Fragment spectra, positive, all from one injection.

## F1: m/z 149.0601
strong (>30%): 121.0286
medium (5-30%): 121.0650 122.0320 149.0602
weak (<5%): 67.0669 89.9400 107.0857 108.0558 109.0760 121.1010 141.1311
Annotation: Ion formula probably C9H9O2+. The call may need more than this one scan. Estimated probability 0.84. RT 334 s.
Assigned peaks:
  121.0286 C7H5O2+ loss of C2H4
  121.0650 C8H9O+ loss of CO
  149.0602 C9H9O2+ precursor

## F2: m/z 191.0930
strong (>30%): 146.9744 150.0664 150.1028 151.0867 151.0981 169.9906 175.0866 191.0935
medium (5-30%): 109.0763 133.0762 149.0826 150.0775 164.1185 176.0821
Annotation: Ion formula probably C9H11N4O+. Estimated probability 0.54. RT 706 s.
Assigned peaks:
  109.0763 C6H9N2+ loss of C3H2N2O
  133.0762 C8H9N2+ loss of CH2N2O
  149.0826 C7H9N4+ loss of C2H2O
  150.0664 C7H8N3O+ loss of C2H3N
  151.0867 C8H11N2O+ loss of CN2
  191.0935 C9H11N4O+ precursor

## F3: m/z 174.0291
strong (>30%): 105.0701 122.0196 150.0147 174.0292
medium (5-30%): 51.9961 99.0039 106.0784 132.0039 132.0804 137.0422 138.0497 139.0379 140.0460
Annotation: No formula scored well. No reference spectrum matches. RT 210 s.

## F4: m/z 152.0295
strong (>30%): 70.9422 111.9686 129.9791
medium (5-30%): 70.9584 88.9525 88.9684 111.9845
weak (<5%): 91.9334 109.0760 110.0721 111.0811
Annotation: Likely inorganic or metal-containing ion. Estimated probability 0.65. RT 209 s.

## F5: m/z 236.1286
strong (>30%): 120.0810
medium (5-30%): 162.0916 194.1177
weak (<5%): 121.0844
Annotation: Likely ethyl 2-acetamido-3-phenylpropanoate, CCOC(=O)C(Cc1ccccc1)NC(C)=O (C13H17NO3, [M+H]+). Likely class: Carboxylic acids and derivatives. Estimated probability 0.80. RT 233 s.
Candidates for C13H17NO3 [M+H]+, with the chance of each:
  ethyl 2-acetamido-3-phenylpropanoate, CCOC(=O)C(Cc1ccccc1)NC(C)=O, p=80%
  not listed, p=20%
Assigned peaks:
  120.0810 C8H10N+ phenylalanine immonium
  162.0916 C10H12NO+ loss of C3H6O2
  194.1177 C11H16NO2+ loss of C2H2O

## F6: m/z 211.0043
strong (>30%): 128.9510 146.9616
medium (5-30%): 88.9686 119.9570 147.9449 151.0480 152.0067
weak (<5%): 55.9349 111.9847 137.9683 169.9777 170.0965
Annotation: Likely inorganic or metal-containing ion. Estimated probability 0.80. RT 533 s.

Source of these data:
Mass spectrometer: Q Exactive
Run type: standard
Method: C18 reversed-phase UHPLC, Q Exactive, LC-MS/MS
Material: Sigma chemical standard mixture
Study: ONR - Primary - Standards
Keywords: metabolomics, ONR, SEED, Standards
